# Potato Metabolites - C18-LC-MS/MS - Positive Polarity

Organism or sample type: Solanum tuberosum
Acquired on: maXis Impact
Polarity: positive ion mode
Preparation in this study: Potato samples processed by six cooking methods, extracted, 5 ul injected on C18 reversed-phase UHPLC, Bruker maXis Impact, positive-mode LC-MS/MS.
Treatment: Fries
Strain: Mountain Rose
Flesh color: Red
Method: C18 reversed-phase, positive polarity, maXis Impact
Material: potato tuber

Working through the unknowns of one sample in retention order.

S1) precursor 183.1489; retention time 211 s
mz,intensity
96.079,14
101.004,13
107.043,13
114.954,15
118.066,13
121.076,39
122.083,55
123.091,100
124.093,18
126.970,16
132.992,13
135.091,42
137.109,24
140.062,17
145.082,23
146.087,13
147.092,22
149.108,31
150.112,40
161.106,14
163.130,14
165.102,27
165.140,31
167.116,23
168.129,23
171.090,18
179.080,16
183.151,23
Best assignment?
Likely formula C10H18N2O ([M+H]+, ion C10H19N2O+). Some main peaks are unassigned, so the spectrum may be mixed.

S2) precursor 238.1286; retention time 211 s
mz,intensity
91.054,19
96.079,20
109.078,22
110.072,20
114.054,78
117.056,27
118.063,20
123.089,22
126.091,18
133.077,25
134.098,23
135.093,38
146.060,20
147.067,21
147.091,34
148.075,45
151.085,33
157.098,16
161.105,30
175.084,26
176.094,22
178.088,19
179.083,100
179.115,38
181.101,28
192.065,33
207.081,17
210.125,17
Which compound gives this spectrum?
Formula: undetermined. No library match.

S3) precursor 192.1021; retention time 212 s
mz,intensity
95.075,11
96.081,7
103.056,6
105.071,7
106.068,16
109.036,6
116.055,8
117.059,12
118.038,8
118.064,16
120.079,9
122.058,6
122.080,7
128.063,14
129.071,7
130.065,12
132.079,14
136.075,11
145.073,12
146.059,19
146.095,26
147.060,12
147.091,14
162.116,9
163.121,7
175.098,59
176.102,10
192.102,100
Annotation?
Composition C11H14NO2+; not identified further. This scan alone may not settle the call.

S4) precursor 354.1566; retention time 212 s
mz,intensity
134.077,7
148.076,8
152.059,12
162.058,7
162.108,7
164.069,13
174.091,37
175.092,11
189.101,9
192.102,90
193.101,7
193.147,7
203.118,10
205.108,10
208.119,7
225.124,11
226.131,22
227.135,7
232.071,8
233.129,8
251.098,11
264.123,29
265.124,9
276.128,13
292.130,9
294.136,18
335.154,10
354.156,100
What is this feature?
Neutral losses: C2H4O2 to 294.136, C6H10O5 to 192.102, C6H12O6 to 174.091. Formula: undetermined. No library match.

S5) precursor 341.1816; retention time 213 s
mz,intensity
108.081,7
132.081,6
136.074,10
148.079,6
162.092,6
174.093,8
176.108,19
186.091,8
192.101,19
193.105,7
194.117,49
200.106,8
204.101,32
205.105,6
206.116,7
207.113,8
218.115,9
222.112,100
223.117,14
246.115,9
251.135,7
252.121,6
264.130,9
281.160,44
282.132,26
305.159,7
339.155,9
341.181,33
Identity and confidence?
Neutral losses: C2H4O2 to 281.160. Formula candidates: C15H25N4O5+ 0.52. The first would be C15H24N4O5 as [M+H]+. Under C15H25N4O5+: fragments: 305.159 C15H21N4O3+, 281.160 C13H21N4O3+, 251.135 C8H19N4O5+, 222.112 C12H16NO3+, 207.113 C11H15N2O2+, 206.116 C12H16NO2+, 204.101 C12H14NO2+, 200.106 C13H14NO+, 194.117 C11H16NO2+, 192.101 C11H14NO2+, 186.091 C12H12NO+, 176.108 C11H14NO+, 132.081 C9H10N+, 108.081 C7H10N+. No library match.

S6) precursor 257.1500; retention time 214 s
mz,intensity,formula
107.059,21,
109.073,19,
118.064,19,C8H8N+ loss of C4H13NO4
121.075,42,C7H9N2+ loss of C5H12O4
131.059,24,C8H7N2+ loss of C4H14O4
132.068,37,C8H8N2+•
133.074,26,
134.082,17,C8H10N2+•
135.091,22,C8H11N2+ loss of C4H10O4
143.059,20,C9H7N2+ loss of C3H14O4
144.070,18,
145.077,71,C9H9N2+ loss of C3H12O4
146.083,60,C9H10N2+•
147.090,100,C9H11N2+ loss of C3H10O4
148.076,33,C9H10NO+ loss of C3H11NO3
150.090,16,
159.091,68,C10H11N2+ loss of C2H10O4
160.098,17,C10H12N2+•
161.103,23,
165.102,74,C9H13N2O+ loss of C3H8O3
170.082,15,C11H10N2+•
177.104,21,
192.066,51,
203.119,27,C12H15N2O+ loss of 3 H2O
221.128,54,C12H17N2O2+ loss of 2 H2O
222.077,19,
237.123,22,
239.138,38,C12H19N2O3+ loss of H2O
Best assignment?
[M+H]+ of C12H20N2O4; a weak lead is 4-[5-(3,4-dihydroxybutyl)pyrazin-2-yl]butane-1,2-diol, OCC(O)CCc1cnc(CCC(O)CO)cn1 or something close to it. Class: Diazines. Estimated probability 0.50.
Candidates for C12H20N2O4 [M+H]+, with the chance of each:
4-[5-(3,4-dihydroxybutyl)pyrazin-2-yl]butane-1,2-diol, OCC(O)CCc1cnc(CCC(O)CO)cn1 0.12
none of these 0.88

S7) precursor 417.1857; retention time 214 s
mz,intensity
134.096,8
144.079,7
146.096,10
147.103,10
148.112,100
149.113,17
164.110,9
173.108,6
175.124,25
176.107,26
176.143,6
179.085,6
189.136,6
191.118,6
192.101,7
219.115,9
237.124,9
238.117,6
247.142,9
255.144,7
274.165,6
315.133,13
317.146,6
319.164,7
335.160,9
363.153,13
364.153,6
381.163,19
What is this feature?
Neutral losses: 2 H2O to 381.163, 3 H2O to 363.153. Small ions: 148.112 C10H14N+, 146.096 C10H12N+, 134.096 C9H12N+. Formula candidates: C18H29N2O9+ 0.26. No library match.

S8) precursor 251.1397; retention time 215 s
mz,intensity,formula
89.039,6,C7H5+ loss of C6H14N2O3
107.049,3,
117.034,18,C8H5O+ loss of C5H14N2O2
135.044,34,C8H7O2+ from *C=Cc1ccc(O)c(O)c1
145.029,26,
163.040,100,C9H7O3+ caffeoyl acylium
164.042,8,
What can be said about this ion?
Likely Caffeoyl putrescin, NCCCCNC(=O)C=Cc1ccc(O)c(O)c1 (C13H18N2O3, [M+H]+). Class: Cinnamic acids and derivatives. Estimated probability 0.88.
Candidates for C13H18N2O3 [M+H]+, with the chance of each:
Caffeoyl putrescin, NCCCCNC(=O)C=Cc1ccc(O)c(O)c1 0.88
none of these 0.12

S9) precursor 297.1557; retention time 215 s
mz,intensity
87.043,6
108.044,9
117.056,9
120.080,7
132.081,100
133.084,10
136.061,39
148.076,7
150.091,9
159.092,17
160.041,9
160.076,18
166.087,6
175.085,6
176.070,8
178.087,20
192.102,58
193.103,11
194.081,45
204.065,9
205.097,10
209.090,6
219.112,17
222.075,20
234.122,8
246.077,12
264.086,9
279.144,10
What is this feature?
Neutral losses: H2O to 279.144. Small ions: 132.081 C9H10N+, 120.080 C8H10N+, 87.043 C4H7O2+. Formula candidates: C13H21N4O4+ 0.35. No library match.

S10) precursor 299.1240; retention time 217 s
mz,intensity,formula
87.045,16,C4H7O2+
108.045,20,C6H6NO+ loss of C7H13NO5
132.080,11,C9H10N+ loss of C4H9NO6
135.055,12,C7H7N2O+ loss of C6H12O5
136.040,10,C7H6NO2+ loss of C6H13NO4
148.075,16,C9H10NO+ loss of C4H9NO5
150.055,14,C8H8NO2+ loss of C5H11NO4
150.091,20,C9H12NO+ loss of C4H7NO5
160.038,14,C9H6NO2+ loss of C4H13NO4
160.076,19,C10H10NO+ loss of C3H9NO5
166.087,17,C9H12NO2+ loss of C4H7NO4
175.087,14,C10H11N2O+ loss of C3H8O5
176.071,19,C10H10NO2+ loss of C3H9NO4
178.086,56,C10H12NO2+ loss of C3H7NO4
192.102,11,C11H14NO2+ loss of C2H5NO4
194.081,100,C10H12NO3+ loss of C3H7NO3
195.085,13,
196.095,10,C10H14NO3+ loss of C3H5NO3
203.080,12,C11H11N2O2+ loss of C2H8O4
204.066,16,C11H10NO3+ loss of C2H9NO3
206.081,9,C11H12NO3+ loss of C2H7NO3
218.082,14,C12H12NO3+ loss of CH7NO3
221.093,24,C11H13N2O3+ loss of C2H6O3
222.076,59,C11H12NO4+ loss of C2H7NO2
223.080,13,
236.090,23,C12H14NO4+ loss of CH5NO2
246.076,35,C13H12NO4+ loss of 2 H2O + NH3
264.087,33,C13H14NO5+ loss of H2O + NH3
Which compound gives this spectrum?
Tentative composition C13H19N2O6+. Estimated probability 0.81.

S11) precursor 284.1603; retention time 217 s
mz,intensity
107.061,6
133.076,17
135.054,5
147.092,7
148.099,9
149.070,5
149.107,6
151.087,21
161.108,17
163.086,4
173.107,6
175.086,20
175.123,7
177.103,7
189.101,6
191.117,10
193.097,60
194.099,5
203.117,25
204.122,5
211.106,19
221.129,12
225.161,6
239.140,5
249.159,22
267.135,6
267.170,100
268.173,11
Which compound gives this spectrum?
Likely calcium adduct ion: CaC10H27N3O2Na+. Estimated probability 0.51.

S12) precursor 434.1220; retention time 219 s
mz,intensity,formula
114.036,25,C5H8NS+
126.053,21,
127.037,25,C4H5N3O2+•
129.065,17,C5H9N2O2+
130.048,38,
131.014,22,
133.076,16,C8H9N2+
136.075,15,C8H10NO+
142.032,31,C6H8NOS+
155.086,19,C12H11+
156.044,15,
157.033,16,
159.013,34,C2H7O8+
160.013,16,
162.021,17,C5H8NO3S+
179.050,23,C13H7O+
181.064,15,
184.042,100,C8H10NO2S+
185.029,42,C4H9O8+
188.047,16,
203.049,21,
217.064,18,
217.097,16,C12H13N2O2+
231.041,52,C11H7N2O4+
233.062,18,
241.062,21,
287.068,68,C11H15N2O5S+ loss of C5H9NO4
359.095,22,C13H17N3O9+•
Identity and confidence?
Likely formula C16H23N3O9S ([M+H]+, ion C16H24N3O9S+). Class: Carboxylic acids and derivatives. Estimated probability 0.71.

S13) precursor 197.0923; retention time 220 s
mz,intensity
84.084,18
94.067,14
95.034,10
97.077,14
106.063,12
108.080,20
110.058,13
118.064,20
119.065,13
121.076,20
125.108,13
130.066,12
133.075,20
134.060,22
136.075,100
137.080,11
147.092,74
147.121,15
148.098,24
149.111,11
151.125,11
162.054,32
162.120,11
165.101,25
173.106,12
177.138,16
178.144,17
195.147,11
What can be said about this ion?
Likely formula C9H12N2O3 ([M+H]+, ion C9H13N2O3+).

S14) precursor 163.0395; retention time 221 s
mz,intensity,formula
79.054,5,C6H7+ loss of C3O3
80.049,6,
88.046,6,
89.038,100,C7H5+ loss of C2H2O3
90.042,11,
93.056,8,
94.053,8,
106.037,9,
107.048,18,C7H7O+ loss of C2O2
107.065,6,
109.075,8,
111.044,6,
116.050,7,
117.033,21,C8H5O+ loss of CH2O2
119.058,8,
121.079,6,
122.084,21,
133.036,6,
133.053,6,
133.090,13,
135.046,18,
135.091,16,
144.083,7,
145.027,5,C9H5O2+ loss of H2O
146.082,10,
148.063,10,
149.102,6,
157.078,6,
What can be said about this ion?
Composition C9H7O3+; not identified further. Estimated probability 0.99.
Candidates, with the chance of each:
Caffeic acid, O=C(O)C=Cc1ccc(O)c(O)c1 as [M+H-H2O]+ 0.26
2-hydroxycyclohepta[b]furan-8-one, O=c1ccccc2cc(O)oc12 as [M+H]+ 0.08
none of these 0.66

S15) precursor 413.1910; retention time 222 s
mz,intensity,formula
111.040,5,
127.038,5,C6H7O3+
145.027,13,C9H5O2+
150.091,6,C9H12NO+
163.039,100,C9H7O3+
164.044,12,
167.117,9,C9H15N2O+
175.084,6,
194.103,5,C7H16NO5+
197.131,7,C15H17+
198.114,6,
200.105,6,C13H14NO+
214.131,5,
215.139,7,C10H19N2O3+ loss of C9H10O5
216.128,5,
232.093,6,
234.115,18,C16H14N2+•
251.139,6,C13H19N2O3+ loss of C6H10O5
255.121,5,C13H19O5+ loss of C6H10N2O3
287.160,8,C13H23N2O5+ loss of C6H6O3
317.119,7,
329.147,21,
330.152,8,
331.159,5,
351.181,6,
375.170,5,
411.207,6,
413.191,9,precursor
Which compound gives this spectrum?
Likely formula C19H28N2O8 ([M+H]+, ion C19H29N2O8+). Class: Cinnamic acids and derivatives. This scan alone may not settle the call. Estimated probability 0.85.
Candidates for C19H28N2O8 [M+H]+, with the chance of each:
O=C(C=Cc1ccc(O)c(O)c1)NCCCCNCC(=O)C(O)C(O)C(O)CO (in silico) 0.15
none of these 0.85

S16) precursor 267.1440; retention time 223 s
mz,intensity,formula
93.052,18,
94.064,37,C6H8N+ loss of C6H11N3O3
105.071,19,
110.060,27,C6H8NO+ loss of C6H11N3O2
114.100,19,
121.077,20,C7H9N2+ loss of C5H10N2O3
122.059,25,
134.095,65,C9H12N+ loss of C3H7N3O3
136.037,24,C5H4N4O+•
136.111,100,C9H14N+ loss of C3H5N3O3
137.109,18,
146.057,28,C7H6N4+•
146.094,23,
148.079,18,
159.091,18,C10H11N2+ loss of C2H8N2O3
161.071,23,C9H9N2O+ loss of C3H10N2O2
162.112,26,C7H16NO3+ loss of C5H3N3
174.112,22,C8H16NO3+ loss of C4H3N3
175.090,20,
177.102,24,C10H13N2O+ loss of C2H6N2O2
179.118,33,C10H15N2O+ loss of C2H4N2O2
180.104,68,
191.076,24,
191.117,21,C11H15N2O+ loss of CH4N2O2
195.112,20,C10H15N2O2+ loss of C2H4N2O
206.079,21,C9H10N4O2+•
208.094,20,C9H12N4O2+•
265.155,38,
What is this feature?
Likely formula C12H18N4O3 ([M+H]+, ion C12H19N4O3+). This scan alone may not settle the call. Estimated probability 0.70.

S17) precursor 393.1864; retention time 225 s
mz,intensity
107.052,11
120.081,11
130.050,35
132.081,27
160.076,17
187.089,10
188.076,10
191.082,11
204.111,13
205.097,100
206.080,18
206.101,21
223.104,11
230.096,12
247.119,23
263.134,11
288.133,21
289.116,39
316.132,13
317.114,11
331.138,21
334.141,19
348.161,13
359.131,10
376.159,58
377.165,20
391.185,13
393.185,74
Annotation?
Neutral losses: NH3 to 376.159. Formula candidates: C16H29N2O9+ 0.77; C20H29N2O4S+ 0.09. Under C16H29N2O9+: main product ions: 376.159 C16H26NO9+, 331.138 C15H23O8+, 289.116 C15H17N2O4+, 206.080 C11H12NO3+, 205.097 C11H13N2O2+, 191.082 C10H11N2O2+, 160.076 C10H10NO+, 132.081 C9H10N+, 130.050 C5H8NO3+, 120.081 C8H10N+. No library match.

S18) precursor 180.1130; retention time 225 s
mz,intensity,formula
80.049,7,C5H6N+ loss of C4H8N2O
93.050,7,
94.068,7,
103.053,9,
107.059,23,C6H7N2+ loss of C3H7NO
108.069,17,C6H8N2+•
109.077,23,C6H9N2+ loss of C3H5NO
112.035,6,
117.059,10,
119.066,8,
120.078,7,
121.076,32,C7H9N2+ loss of C2H5NO
122.081,14,
123.091,7,C7H11N2+ loss of C2H3NO
125.072,7,
131.068,9,
133.075,51,C8H9N2+ loss of CH5NO
133.114,7,
134.071,8,C7H8N3+ loss of C2H6O
135.041,9,
135.092,100,C8H11N2+ loss of CH3NO
136.097,50,
147.088,7,
150.105,7,
159.091,9,
163.085,12,C9H11N2O+ loss of NH3
163.122,7,
170.066,8,
What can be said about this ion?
Likely formula C9H13N3O ([M+H]+, ion C9H14N3O+). Estimated probability 0.88.

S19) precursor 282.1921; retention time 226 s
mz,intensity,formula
133.076,22,C8H9N2+ loss of C5H15N3O2
145.073,11,C4H9N4O2+ loss of C9H15N
147.091,16,C9H11N2+ loss of C4H13N3O2
149.071,11,C8H9N2O+ loss of C5H15N3O
149.107,40,C9H13N2+ loss of C4H11N3O2
152.073,11,
160.079,17,
161.070,18,
161.109,27,
162.115,18,C10H14N2+•
163.122,18,C10H15N2+ loss of C3H9N3O2
173.107,18,C11H13N2+ loss of C2H11N3O2
175.123,12,C11H15N2+ loss of C2H9N3O2
177.065,10,
178.089,10,
187.124,12,C12H15N2+ loss of CH9N3O2
188.121,9,
189.101,10,C11H13N2O+ loss of C2H11N3O
203.117,11,C12H15N2O+ loss of CH9N3O
205.132,61,C12H17N2O+ loss of CH7N3O
206.137,11,
207.113,14,C11H15N2O2+ loss of C2H9N3
221.129,12,C12H17N2O2+ loss of CH7N3
222.085,11,
223.143,100,C12H19N2O2+ loss of CH5N3
224.146,22,
247.155,18,C13H19N4O+ loss of H2O + NH3
282.190,15,precursor
What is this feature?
Tentative composition C13H24N5O2+. Estimated probability 0.65.
